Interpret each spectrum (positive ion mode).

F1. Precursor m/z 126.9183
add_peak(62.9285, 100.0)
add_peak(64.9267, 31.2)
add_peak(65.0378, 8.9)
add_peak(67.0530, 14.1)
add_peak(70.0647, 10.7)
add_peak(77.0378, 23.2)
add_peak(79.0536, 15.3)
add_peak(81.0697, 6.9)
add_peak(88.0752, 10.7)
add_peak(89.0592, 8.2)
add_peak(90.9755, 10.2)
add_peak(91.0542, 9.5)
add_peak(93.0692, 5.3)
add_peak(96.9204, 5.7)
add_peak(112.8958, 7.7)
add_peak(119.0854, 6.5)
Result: Likely inorganic or metal-containing ion. tR 1.0 min.

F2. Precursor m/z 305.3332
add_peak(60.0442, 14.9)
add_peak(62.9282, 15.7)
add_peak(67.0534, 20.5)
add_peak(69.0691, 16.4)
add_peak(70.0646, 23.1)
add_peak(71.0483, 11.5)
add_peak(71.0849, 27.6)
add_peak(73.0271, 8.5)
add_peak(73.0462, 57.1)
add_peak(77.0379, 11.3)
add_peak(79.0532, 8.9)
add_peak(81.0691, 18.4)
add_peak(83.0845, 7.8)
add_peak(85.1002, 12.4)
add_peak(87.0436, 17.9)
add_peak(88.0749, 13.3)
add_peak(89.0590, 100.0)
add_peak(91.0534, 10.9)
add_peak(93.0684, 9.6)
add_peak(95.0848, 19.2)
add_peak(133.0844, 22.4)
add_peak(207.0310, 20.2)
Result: Likely siloxane background ion. This scan alone may not settle the call. tR 6.2 min.

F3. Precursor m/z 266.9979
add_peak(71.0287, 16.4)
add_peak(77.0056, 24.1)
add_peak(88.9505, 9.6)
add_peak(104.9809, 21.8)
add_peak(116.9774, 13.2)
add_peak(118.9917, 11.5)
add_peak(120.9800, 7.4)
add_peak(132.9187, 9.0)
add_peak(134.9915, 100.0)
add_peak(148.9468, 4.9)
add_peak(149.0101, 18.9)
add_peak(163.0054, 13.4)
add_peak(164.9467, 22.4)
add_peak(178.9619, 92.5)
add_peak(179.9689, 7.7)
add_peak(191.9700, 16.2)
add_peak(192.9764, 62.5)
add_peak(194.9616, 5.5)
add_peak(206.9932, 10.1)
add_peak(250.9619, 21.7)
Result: Likely inorganic or metal-containing ion. tR 7.0 min.

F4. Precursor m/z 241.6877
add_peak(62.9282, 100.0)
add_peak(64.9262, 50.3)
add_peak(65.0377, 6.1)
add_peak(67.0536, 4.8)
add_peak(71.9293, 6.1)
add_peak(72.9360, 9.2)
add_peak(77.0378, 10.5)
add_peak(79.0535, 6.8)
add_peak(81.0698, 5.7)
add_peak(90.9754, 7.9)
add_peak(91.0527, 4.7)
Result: Likely inorganic or metal-containing ion. tR 9.4 min.

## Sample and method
MS platform: 6540 Q-TOF LC/MS
Preparation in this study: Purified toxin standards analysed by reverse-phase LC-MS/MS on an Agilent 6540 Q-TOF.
Material: maitotoxin-3
Run type: standard
Title: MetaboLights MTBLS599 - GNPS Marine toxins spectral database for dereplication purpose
